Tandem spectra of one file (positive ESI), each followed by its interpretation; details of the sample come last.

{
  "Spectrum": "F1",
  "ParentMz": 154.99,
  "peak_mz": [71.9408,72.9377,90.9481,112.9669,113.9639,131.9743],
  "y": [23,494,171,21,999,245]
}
Reads as inorganic or metal-containing ion. Confidence 0.80. tR 5.2 min.

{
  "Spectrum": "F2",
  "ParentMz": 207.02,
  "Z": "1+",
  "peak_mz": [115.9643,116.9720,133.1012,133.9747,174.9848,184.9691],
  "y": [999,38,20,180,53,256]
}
Reads as inorganic or metal-containing ion. Confidence 0.80. tR 5.2 min.

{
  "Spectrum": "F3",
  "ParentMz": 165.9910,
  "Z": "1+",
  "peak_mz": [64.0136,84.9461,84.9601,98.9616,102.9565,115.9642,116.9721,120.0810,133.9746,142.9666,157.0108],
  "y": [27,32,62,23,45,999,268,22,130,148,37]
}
Reads as inorganic or metal-containing ion. Confidence 0.80. tR 5.2 min.

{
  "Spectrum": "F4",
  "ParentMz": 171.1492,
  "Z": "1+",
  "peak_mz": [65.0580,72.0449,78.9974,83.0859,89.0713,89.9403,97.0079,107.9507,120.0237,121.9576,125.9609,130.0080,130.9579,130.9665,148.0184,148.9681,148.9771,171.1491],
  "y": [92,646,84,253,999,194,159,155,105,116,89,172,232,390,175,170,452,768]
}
Fragments with one fitting formula: 89.0713 C3H9N2O+, 83.0859 C6H11+, 72.0449 C3H6NO+. Formula: undetermined. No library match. tR 5.2 min.

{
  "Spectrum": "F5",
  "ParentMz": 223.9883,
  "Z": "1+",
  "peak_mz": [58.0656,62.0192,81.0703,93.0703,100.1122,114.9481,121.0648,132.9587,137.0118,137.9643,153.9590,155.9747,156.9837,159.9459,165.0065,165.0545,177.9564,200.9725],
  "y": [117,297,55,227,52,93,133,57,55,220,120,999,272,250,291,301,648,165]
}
Reads as inorganic or metal-containing ion. Confidence 0.80. tR 5.2 min.

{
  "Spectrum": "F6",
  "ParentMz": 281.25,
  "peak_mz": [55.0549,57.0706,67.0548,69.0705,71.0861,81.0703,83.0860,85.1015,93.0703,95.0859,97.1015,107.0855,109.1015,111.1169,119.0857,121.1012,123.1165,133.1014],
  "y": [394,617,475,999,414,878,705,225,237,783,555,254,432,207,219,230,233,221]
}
Fragments with one fitting formula: 81.0703 C6H9+, 71.0861 C5H11+, 69.0705 C5H9+, 67.0548 C5H7+. Formula: undetermined. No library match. tR 5.2 min.

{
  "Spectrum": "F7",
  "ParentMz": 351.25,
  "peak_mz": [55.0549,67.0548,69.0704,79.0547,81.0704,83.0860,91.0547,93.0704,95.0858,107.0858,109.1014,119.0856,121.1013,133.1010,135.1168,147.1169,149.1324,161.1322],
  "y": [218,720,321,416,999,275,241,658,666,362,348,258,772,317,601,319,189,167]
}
Fragments with one fitting formula: 149.1324 C11H17+, 147.1169 C11H15+, 135.1168 C10H15+, 133.1010 C10H13+, 121.1013 C9H13+, 119.0856 C9H11+, 109.1014 C8H13+, 107.0858 C8H11+, 95.0858 C7H11+, 93.0704 C7H9+, 91.0547 C7H7+, 83.0860 C6H11+, 81.0704 C6H9+, 79.0547 C6H7+, 69.0704 C5H9+. Formula: undetermined. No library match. tR 5.2 min.

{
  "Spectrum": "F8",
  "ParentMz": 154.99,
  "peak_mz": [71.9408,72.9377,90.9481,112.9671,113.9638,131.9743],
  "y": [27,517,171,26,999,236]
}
Reads as inorganic or metal-containing ion. Confidence 0.80. tR 5.2 min.

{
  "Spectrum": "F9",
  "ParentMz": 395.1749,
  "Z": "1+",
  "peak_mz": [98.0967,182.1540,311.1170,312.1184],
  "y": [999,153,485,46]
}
Fragments with one fitting formula: 98.0967 C6H12N+. Formula: undetermined. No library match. tR 5.2 min.

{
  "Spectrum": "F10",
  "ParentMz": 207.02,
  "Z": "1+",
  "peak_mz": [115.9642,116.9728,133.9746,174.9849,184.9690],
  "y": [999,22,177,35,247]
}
Reads as inorganic or metal-containing ion. Confidence 0.80. tR 5.2 min.

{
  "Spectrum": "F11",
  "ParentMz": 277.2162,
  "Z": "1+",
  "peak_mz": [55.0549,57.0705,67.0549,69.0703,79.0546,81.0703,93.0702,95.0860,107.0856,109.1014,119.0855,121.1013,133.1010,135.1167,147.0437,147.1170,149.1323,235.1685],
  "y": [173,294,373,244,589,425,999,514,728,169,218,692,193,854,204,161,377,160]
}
Fragments with one fitting formula: 149.1323 C11H17+, 147.1170 C11H15+, 135.1167 C10H15+, 133.1010 C10H13+, 121.1013 C9H13+, 119.0855 C9H11+, 109.1014 C8H13+, 107.0856 C8H11+, 95.0860 C7H11+, 93.0702 C7H9+, 81.0703 C6H9+, 79.0546 C6H7+, 69.0703 C5H9+. Formula: undetermined. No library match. tR 5.2 min.

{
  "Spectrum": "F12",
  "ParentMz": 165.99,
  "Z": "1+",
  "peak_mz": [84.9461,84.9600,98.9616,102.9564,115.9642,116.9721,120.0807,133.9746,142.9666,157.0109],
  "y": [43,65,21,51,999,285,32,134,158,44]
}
Reads as inorganic or metal-containing ion. Confidence 0.80. tR 5.3 min.

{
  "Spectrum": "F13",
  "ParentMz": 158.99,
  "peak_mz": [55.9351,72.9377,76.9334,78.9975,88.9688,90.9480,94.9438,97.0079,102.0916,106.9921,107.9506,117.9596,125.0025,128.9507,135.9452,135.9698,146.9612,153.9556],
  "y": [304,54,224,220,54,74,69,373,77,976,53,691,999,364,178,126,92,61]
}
Reads as inorganic or metal-containing ion. Confidence 0.80. tR 5.3 min.

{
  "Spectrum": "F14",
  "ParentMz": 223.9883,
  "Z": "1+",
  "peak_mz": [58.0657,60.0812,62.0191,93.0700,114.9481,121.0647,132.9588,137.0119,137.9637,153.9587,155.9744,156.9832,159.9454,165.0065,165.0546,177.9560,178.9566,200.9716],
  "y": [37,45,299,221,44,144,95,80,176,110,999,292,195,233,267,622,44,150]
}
Reads as inorganic or metal-containing ion. Confidence 0.80. tR 5.3 min.

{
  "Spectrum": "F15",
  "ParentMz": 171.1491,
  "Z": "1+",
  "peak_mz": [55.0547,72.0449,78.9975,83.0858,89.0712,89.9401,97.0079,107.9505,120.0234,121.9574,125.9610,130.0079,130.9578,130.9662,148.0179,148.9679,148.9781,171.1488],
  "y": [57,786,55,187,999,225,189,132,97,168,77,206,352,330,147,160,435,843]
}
Fragments with one fitting formula: 89.0712 C3H9N2O+, 83.0858 C6H11+, 72.0449 C3H6NO+, 55.0547 C4H7+. Formula: undetermined. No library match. tR 5.3 min.

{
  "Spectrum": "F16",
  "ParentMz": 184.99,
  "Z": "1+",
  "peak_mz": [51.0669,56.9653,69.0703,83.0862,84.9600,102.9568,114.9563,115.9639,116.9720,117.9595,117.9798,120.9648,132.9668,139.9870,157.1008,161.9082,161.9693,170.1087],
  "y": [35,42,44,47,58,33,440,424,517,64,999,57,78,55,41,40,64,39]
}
Reads as inorganic or metal-containing ion. Confidence 0.80. tR 5.3 min.

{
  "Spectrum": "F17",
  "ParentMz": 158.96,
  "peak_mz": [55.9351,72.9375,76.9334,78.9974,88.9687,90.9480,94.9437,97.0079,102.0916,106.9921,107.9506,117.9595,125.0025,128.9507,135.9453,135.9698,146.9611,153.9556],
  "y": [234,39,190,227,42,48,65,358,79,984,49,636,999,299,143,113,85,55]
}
Reads as calcium adduct ion (CaC4H2NO2Na+). Confidence 0.69. tR 5.3 min.

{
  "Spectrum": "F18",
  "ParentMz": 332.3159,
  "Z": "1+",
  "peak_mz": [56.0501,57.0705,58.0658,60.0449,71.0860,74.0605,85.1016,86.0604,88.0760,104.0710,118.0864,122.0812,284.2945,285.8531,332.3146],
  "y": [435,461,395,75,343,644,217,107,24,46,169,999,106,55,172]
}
Fragments with one fitting formula: 122.0812 C4H12NO3+, 118.0864 C5H12NO2+, 86.0604 C4H8NO+, 85.1016 C6H13+, 74.0605 C3H8NO+, 71.0860 C5H11+, 60.0449 C2H6NO+. Formula: undetermined. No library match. tR 5.3 min.

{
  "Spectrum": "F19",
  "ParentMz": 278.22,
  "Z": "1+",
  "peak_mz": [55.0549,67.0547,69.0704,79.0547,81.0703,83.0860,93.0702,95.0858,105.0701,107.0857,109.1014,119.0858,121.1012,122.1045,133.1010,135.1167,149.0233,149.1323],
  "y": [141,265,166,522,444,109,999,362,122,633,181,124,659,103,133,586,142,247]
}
Best ion formula, uncertain: C18H29O2+. What was isolated is the M+1 isotope of that ion. Confidence 0.70. tR 5.3 min.

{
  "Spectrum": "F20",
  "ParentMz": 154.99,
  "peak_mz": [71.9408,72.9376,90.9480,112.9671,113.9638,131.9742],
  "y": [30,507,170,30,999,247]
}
Reads as inorganic or metal-containing ion. Confidence 0.80. tR 5.3 min.

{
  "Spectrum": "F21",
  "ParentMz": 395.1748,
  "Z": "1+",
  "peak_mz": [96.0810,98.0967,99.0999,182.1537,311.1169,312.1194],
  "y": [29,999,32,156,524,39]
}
Fragments with one fitting formula: 98.0967 C6H12N+. Formula: undetermined. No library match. tR 5.3 min.

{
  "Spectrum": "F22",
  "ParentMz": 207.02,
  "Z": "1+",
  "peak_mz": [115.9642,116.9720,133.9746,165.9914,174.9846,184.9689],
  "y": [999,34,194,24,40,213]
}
Reads as inorganic or metal-containing ion. Confidence 0.80. tR 5.3 min.

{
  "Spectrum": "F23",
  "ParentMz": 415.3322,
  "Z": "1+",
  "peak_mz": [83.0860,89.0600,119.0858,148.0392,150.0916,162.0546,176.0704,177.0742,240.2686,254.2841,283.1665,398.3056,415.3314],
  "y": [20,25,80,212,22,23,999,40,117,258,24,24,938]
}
Fragments with one fitting formula: 148.0392 C8H6NO2+, 119.0858 C9H11+. Formula: undetermined. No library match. tR 5.3 min.

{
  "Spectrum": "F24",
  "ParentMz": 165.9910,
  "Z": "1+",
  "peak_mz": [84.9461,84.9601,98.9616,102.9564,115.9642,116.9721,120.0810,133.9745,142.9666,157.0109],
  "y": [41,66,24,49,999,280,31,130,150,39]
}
Reads as inorganic or metal-containing ion. Confidence 0.80. tR 5.3 min.

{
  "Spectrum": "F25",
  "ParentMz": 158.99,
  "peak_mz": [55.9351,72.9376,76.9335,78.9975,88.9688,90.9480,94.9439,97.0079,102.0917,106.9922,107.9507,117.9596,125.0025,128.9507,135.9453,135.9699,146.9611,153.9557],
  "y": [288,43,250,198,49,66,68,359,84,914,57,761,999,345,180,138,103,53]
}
Reads as inorganic or metal-containing ion. Confidence 0.80. tR 5.3 min.

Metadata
Species: Euphorbiaceae
MS platform: Q-Exactive Plus
Preparation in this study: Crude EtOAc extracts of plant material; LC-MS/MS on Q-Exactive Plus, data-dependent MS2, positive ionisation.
Run details: extract: ethyl acetate; setting: New Caledonia; material: plant crude extract; method: Q-Exactive Plus, ddMS2, positive mode
Dataset: New Caledonian Euphorbiaceae part2
